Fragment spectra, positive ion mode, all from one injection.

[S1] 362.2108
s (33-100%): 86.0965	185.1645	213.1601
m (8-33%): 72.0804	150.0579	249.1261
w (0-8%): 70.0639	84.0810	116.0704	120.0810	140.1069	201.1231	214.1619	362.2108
C16H32N3O4S+; most likely C16H31N3O4S as [M+H]+. No structure assigned. Class: Polypeptides. It comes off at 269 s.
Peak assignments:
- m/z 72.0804 C4H10N+
- m/z 84.0810 C5H10N+
- m/z 86.0965 C5H12N+
- m/z 116.0704 C5H10NO2+
- m/z 120.0810 C8H10N+
- m/z 140.1069 C8H14NO+
- m/z 150.0579 C5H12NO2S+
- m/z 185.1645 C10H21N2O+ (loss of C6H11NO3S)
- m/z 201.1231 C9H17N2O3+ (loss of C7H15NOS)
- m/z 213.1601 C11H21N2O2+ (loss of C5H11NO2S)
- m/z 249.1261 C10H21N2O3S+ (loss of C6H11NO)
- m/z 362.2108 precursor
Chance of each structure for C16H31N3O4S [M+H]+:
- 0.19 Ile-Val-Met, CCC(C)C(N)C(=O)NC(C(=O)NC(CCSC)C(=O)O)C(C)C
- 0.05 Leu-Val-Met, CSCCC(NC(=O)C(NC(=O)C(N)CC(C)C)C(C)C)C(=O)O
- 0.04 Val-Ile-Met, CCC(C)C(NC(=O)C(N)C(C)C)C(=O)NC(CCSC)C(=O)O
- 0.72 none of these

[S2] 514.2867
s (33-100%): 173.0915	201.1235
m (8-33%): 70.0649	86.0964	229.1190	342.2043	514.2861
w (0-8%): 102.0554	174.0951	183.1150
Best ion formula, uncertain: C23H40N5O8+. Another ion of the same compound would help confirm this. It comes off at 270 s.
Peak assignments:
- m/z 70.0649 C4H8N+
- m/z 86.0964 C5H12N+
- m/z 102.0554 C4H8NO2+
- m/z 173.0915 C7H13N2O3+
- m/z 201.1235 C9H17N2O3+
- m/z 229.1190 C10H17N2O4+
- m/z 342.2043 C18H30O6+•
- m/z 514.2861 precursor

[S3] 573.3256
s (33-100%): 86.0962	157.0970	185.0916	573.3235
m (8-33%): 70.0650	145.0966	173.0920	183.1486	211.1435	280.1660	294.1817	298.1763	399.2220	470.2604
Fragments with one fitting formula: 173.0920 C7H13N2O3+, 157.0970 C7H13N2O2+, 145.0966 C6H13N2O2+, 86.0962 C5H12N+, 70.0650 C4H8N+. It comes off at 304 s.

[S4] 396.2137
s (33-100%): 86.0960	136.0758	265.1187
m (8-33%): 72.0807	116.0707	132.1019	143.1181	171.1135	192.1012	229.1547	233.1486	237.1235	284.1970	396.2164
[M+H]+ of C19H29N3O6; a weak lead is Tyr-Leu-Thr, CC(C)CC(NC(=O)C(N)Cc1ccc(O)cc1)C(=O)NC(C(=O)O)C(C)O or something close to it. It comes off at 312 s.
Peak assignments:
- m/z 72.0807 C4H10N+
- m/z 86.0960 C5H12N+
- m/z 116.0707 C5H10NO2+
- m/z 132.1019 C6H14NO2+
- m/z 136.0758 C8H10NO+
- m/z 143.1181 C7H15N2O+
- m/z 171.1135 C8H15N2O2+
- m/z 192.1012 C11H14NO2+
- m/z 229.1547 C11H21N2O3+ (loss of C8H9NO3)
- m/z 233.1486 C10H21N2O4+ (loss of C9H9NO2)
- m/z 237.1235 C12H17N2O3+ (loss of C7H13NO3)
- m/z 265.1187 C13H17N2O4+ (loss of C6H13NO2)
- m/z 284.1970 C14H26N3O3+ (loss of C5H4O3)
- m/z 396.2164 precursor

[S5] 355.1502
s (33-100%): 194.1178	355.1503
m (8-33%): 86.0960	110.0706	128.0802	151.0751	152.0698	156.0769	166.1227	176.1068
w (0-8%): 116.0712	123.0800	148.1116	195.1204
Precursor loses C8H13NO5 to 152.0698. Fragments with one fitting formula: 166.1227 C10H16NO+, 156.0769 C6H10N3O2+, 148.1116 C10H14N+, 116.0712 C5H10NO2+, 110.0706 C5H8N3+, 86.0960 C5H12N+. It comes off at 316 s.

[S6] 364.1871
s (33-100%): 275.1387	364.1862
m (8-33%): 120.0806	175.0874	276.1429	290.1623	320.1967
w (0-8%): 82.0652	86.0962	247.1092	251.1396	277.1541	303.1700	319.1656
Best ion formula, uncertain: C18H26N3O5+. This spectrum alone may not be enough to confirm it. It comes off at 317 s.
Peak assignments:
- m/z 82.0652 C5H8N+
- m/z 86.0962 C5H12N+
- m/z 120.0806 C8H10N+
- m/z 175.0874 C10H11N2O+ (loss of C8H15NO4)
- m/z 251.1396 C13H19N2O3+ (loss of C5H7NO2)
- m/z 275.1387 C15H19N2O3+ (loss of C3H7NO2)
- m/z 277.1541 C15H21N2O3+ (loss of C3H5NO2)
- m/z 290.1623 C16H22N2O3+•
- m/z 303.1700 C17H23N2O3+ (loss of CH3NO2)
- m/z 319.1656 C17H23N2O4+ (loss of CH3NO)
- m/z 320.1967 C17H26N3O3+ (loss of CO2)
- m/z 364.1862 precursor
Chance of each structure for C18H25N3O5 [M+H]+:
- 0.13 Libenzapril, NCCCCC(NC1CCc2ccccc2N(CC(=O)O)C1=O)C(=O)O
- 0.87 none of these

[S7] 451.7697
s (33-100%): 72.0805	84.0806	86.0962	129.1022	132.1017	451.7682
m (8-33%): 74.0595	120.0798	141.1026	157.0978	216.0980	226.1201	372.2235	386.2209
Fragments with one fitting formula: 141.1026 C7H13N2O+, 129.1022 C6H13N2O+, 86.0962 C5H12N+, 84.0806 C5H10N+, 74.0595 C3H8NO+, 72.0805 C4H10N+. It comes off at 327 s.

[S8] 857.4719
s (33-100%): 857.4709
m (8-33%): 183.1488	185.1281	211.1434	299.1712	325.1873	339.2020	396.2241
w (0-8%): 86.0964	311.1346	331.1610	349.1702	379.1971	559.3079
Fragments with one fitting formula: 86.0964 C5H12N+. It comes off at 329 s.

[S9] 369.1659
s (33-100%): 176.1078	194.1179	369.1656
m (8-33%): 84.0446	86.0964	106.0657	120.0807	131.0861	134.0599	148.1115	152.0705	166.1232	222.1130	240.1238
Best ion formula, uncertain: C17H25N2O7+. It comes off at 330 s.
Peak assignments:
- m/z 84.0446 C4H6NO+
- m/z 86.0964 C5H12N+
- m/z 106.0657 C7H8N+
- m/z 120.0807 C8H10N+
- m/z 131.0861 C10H11+
- m/z 134.0599 C8H8NO+
- m/z 148.1115 C10H14N+
- m/z 152.0705 C8H10NO2+
- m/z 166.1232 C10H16NO+
- m/z 176.1078 C11H14NO+ (loss of C6H11NO6)
- m/z 194.1179 C11H16NO2+ (loss of C6H9NO5)
- m/z 222.1130 C12H16NO3+ (loss of C5H9NO4)
- m/z 240.1238 C12H18NO4+ (loss of C5H7NO3)
- m/z 369.1656 precursor

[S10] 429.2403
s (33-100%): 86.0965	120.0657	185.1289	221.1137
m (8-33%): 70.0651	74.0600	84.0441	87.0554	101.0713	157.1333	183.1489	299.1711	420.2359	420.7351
Fragments with one fitting formula: 157.1333 C8H17N2O+, 120.0657 C4H10NO3+, 101.0713 C4H9N2O+, 87.0554 C3H7N2O+, 86.0965 C5H12N+, 84.0441 C4H6NO+, 74.0600 C3H8NO+, 70.0651 C4H8N+. Tentative formulas, best first: C24H33N2O5+ 0.24. It comes off at 330 s.

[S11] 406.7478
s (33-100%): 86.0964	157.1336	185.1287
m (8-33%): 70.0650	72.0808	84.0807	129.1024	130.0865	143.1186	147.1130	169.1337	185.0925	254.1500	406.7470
Fragments with one fitting formula: 169.1337 C9H17N2O+, 157.1336 C8H17N2O+, 147.1130 C6H15N2O2+, 143.1186 C7H15N2O+, 130.0865 C6H12NO2+, 129.1024 C6H13N2O+, 86.0964 C5H12N+, 84.0807 C5H10N+, 72.0808 C4H10N+, 70.0650 C4H8N+. It comes off at 333 s.

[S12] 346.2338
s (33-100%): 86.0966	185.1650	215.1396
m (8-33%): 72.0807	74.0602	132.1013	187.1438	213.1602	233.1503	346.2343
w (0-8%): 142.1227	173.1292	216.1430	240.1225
[M+H]+ of C16H31N3O5; a weak lead is Thr-Leu-Ile, CCC(C)C(NC(=O)C(CC(C)C)NC(=O)C(N)C(C)O)C(=O)O or something close to it. It comes off at 340 s.
Peak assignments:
- m/z 72.0807 C4H10N+
- m/z 74.0602 C3H8NO+
- m/z 86.0966 C5H12N+
- m/z 132.1013 C6H14NO2+
- m/z 142.1227 C8H16NO+
- m/z 173.1292 C8H17N2O2+ (loss of C8H15NO3)
- m/z 185.1650 C10H21N2O+ (loss of C6H11NO4)
- m/z 187.1438 C9H19N2O2+ (loss of C7H13NO3)
- m/z 213.1602 C11H21N2O2+ (loss of C5H11NO3)
- m/z 215.1396 C10H19N2O3+ (loss of C6H13NO2)
- m/z 233.1503 C10H21N2O4+ (loss of C6H11NO)
- m/z 346.2343 precursor

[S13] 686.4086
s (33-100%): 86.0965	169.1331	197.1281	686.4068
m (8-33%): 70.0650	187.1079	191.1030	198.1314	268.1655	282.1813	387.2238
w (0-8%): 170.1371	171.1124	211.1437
Fragments with one fitting formula: 86.0965 C5H12N+, 70.0650 C4H8N+. It comes off at 362 s.

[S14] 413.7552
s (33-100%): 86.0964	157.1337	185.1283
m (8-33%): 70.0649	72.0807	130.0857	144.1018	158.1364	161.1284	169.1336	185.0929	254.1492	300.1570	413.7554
Fragments with one fitting formula: 169.1336 C9H17N2O+, 161.1284 C7H17N2O2+, 157.1337 C8H17N2O+, 144.1018 C7H14NO2+, 86.0964 C5H12N+, 72.0807 C4H10N+, 70.0649 C4H8N+. It comes off at 367 s.

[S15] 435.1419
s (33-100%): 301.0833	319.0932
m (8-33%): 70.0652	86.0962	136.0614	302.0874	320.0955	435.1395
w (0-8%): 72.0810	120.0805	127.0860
Fragments with one fitting formula: 120.0805 C8H10N+, 86.0962 C5H12N+, 70.0652 C4H8N+. It comes off at 371 s.

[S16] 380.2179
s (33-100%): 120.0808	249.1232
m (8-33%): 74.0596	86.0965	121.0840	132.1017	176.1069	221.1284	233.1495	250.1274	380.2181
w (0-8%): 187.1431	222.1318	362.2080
[M+H]+ of C19H29N3O5; a weak lead is Phe-Leu-Thr, CC(C)CC(NC(=O)C(N)Cc1ccccc1)C(=O)NC(C(=O)O)C(C)O or something close to it. It comes off at 376 s.
Peak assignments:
- m/z 74.0596 C3H8NO+
- m/z 86.0965 C5H12N+
- m/z 120.0808 C8H10N+
- m/z 132.1017 C6H14NO2+
- m/z 176.1069 C11H14NO+
- m/z 221.1284 C12H17N2O2+ (loss of C7H13NO3)
- m/z 233.1495 C10H21N2O4+ (loss of C9H9NO)
- m/z 249.1232 C13H17N2O3+ (loss of C6H13NO2)
- m/z 362.2080 C19H28N3O4+ (loss of H2O)
- m/z 380.2181 precursor

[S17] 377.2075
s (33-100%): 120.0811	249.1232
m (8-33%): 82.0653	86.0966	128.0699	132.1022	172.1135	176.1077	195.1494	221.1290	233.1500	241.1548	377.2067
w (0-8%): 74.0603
Best ion formula, uncertain: C20H29N2O5+. It comes off at 377 s.
Peak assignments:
- m/z 74.0603 C3H8NO+
- m/z 82.0653 C5H8N+
- m/z 86.0966 C5H12N+
- m/z 120.0811 C8H10N+
- m/z 128.0699 C6H10NO2+
- m/z 132.1022 C6H14NO2+
- m/z 176.1077 C11H14NO+
- m/z 195.1494 C11H19N2O+ (loss of C9H10O4)
- m/z 221.1290 C12H17N2O2+ (loss of C8H12O3)
- m/z 233.1500 C10H21N2O4+ (loss of C10H8O)
- m/z 241.1548 C12H21N2O3+ (loss of C8H8O2)
- m/z 249.1232 C13H17N2O3+ (loss of C7H12O2)
- m/z 377.2067 precursor

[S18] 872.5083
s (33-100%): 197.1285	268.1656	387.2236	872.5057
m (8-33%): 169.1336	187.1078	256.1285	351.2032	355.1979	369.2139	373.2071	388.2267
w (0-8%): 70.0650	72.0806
Fragments with one fitting formula: 169.1336 C9H17N2O+, 72.0806 C4H10N+, 70.0650 C4H8N+. It comes off at 394 s.

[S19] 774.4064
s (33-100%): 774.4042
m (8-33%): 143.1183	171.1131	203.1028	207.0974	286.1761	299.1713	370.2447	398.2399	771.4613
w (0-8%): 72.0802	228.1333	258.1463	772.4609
Fragments with one fitting formula: 171.1131 C8H15N2O2+, 143.1183 C7H15N2O+, 72.0802 C4H10N+. It comes off at 400 s.

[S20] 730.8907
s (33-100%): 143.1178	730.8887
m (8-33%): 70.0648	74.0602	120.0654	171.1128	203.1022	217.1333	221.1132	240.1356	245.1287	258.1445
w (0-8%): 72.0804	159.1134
Fragments with one fitting formula: 171.1128 C8H15N2O2+, 143.1178 C7H15N2O+, 120.0654 C4H10NO3+, 74.0602 C3H8NO+, 72.0804 C4H10N+, 70.0648 C4H8N+. It comes off at 404 s.

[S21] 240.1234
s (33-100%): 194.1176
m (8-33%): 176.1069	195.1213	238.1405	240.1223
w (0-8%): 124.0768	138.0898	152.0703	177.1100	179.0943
C12H18NO4+; most likely C12H17NO4 as [M+H]+. No structure assigned. It comes off at 416 s.
Peak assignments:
- m/z 152.0703 C8H10NO2+ (loss of C4H8O2)
- m/z 176.1069 C11H14NO+ (loss of CH2O2 + H2O)
- m/z 194.1176 C11H16NO2+ (loss of CH2O2)
- m/z 240.1223 precursor

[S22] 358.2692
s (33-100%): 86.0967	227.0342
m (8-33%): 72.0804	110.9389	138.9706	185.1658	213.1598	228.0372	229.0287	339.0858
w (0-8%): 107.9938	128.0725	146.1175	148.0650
C18H36N3O4+; most likely C18H35N3O4 as [M+H]+. No structure assigned. Much of the strong signal is not assigned to this ion. It comes off at 418 s.

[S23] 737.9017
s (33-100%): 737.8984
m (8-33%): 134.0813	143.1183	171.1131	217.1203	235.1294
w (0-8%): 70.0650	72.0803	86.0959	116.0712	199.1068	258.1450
Fragments with one fitting formula: 171.1131 C8H15N2O2+, 143.1183 C7H15N2O+, 134.0813 C5H12NO3+, 116.0712 C5H10NO2+, 86.0959 C5H12N+, 72.0803 C4H10N+, 70.0650 C4H8N+. It comes off at 421 s.

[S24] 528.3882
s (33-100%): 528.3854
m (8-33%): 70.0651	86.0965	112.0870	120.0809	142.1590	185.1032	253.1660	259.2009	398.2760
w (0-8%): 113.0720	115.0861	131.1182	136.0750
Fragments with one fitting formula: 142.1590 C9H20N+, 131.1182 C6H15N2O+, 120.0809 C8H10N+, 115.0861 C5H11N2O+, 112.0870 C5H10N3+, 86.0965 C5H12N+, 70.0651 C4H8N+. It comes off at 430 s.

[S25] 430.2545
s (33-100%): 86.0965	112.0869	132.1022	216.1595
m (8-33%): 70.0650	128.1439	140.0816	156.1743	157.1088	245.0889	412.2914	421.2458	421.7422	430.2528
Fragments with one fitting formula: 156.1743 C10H22N+, 140.0816 C6H10N3O+, 132.1022 C6H14NO2+, 128.1439 C8H18N+, 112.0869 C5H10N3+, 86.0965 C5H12N+, 70.0650 C4H8N+. Tentative formulas, best first: C20H36N3O7+ 0.18. It comes off at 433 s.

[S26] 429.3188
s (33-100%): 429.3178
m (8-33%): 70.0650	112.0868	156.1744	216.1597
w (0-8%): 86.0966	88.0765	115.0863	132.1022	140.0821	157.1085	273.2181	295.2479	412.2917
Best ion formula, uncertain: C20H41N6O4+. It comes off at 444 s.
Peak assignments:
- m/z 70.0650 C4H8N+
- m/z 86.0966 C5H12N+
- m/z 88.0765 C4H10NO+
- m/z 112.0868 C5H10N3+
- m/z 115.0863 C5H11N2O+
- m/z 132.1022 C6H14NO2+
- m/z 140.0821 C6H10N3O+
- m/z 156.1744 C10H22N+
- m/z 157.1085 C6H13N4O+
- m/z 216.1597 C11H22NO3+
- m/z 273.2181 C14H29N2O3+ (loss of C6H12N4O)
- m/z 295.2479 C16H31N4O+ (loss of C4H10N2O3)
- m/z 412.2917 C20H38N5O4+ (loss of NH3)
- m/z 429.3178 precursor

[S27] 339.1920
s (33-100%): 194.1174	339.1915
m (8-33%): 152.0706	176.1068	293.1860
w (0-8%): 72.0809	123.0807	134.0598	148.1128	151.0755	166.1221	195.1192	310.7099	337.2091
C17H27N2O5+; most likely C17H26N2O5 as [M+H]+. No structure assigned. Class: Carboxylic acids and derivatives. It comes off at 445 s.
Peak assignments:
- m/z 72.0809 C4H10N+
- m/z 123.0807 C8H11O+
- m/z 134.0598 C8H8NO+
- m/z 148.1128 C10H14N+ (loss of C7H13NO5)
- m/z 151.0755 C9H11O2+ (loss of C8H16N2O3)
- m/z 152.0706 C8H10NO2+ (loss of C9H17NO3)
- m/z 166.1221 C10H16NO+ (loss of C7H11NO4)
- m/z 176.1068 C11H14NO+ (loss of C6H13NO4)
- m/z 194.1174 C11H16NO2+ (loss of C6H11NO3)
- m/z 293.1860 C16H25N2O3+ (loss of CH2O2)
- m/z 339.1915 precursor

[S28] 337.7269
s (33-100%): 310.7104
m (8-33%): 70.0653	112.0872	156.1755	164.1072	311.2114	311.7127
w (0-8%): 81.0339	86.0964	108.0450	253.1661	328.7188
Fragments with one fitting formula: 86.0964 C5H12N+, 81.0339 C5H5O+, 70.0653 C4H8N+. It comes off at 461 s.

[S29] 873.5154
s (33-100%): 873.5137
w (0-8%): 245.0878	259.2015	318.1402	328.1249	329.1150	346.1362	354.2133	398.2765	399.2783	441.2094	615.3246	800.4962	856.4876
Precursor loses NH3 to 856.4876. It comes off at 463 s.

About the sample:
Organism: Pseudoalteromonas
Mass spectrometer: impact II
Study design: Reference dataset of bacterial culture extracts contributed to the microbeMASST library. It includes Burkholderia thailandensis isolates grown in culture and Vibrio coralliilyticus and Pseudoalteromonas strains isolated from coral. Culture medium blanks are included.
Sample metadata: material: bacterial culture from coral isolate; extract: fresh (wet) material
Tags: microbeMAAST, Burkholderia, Virbrio
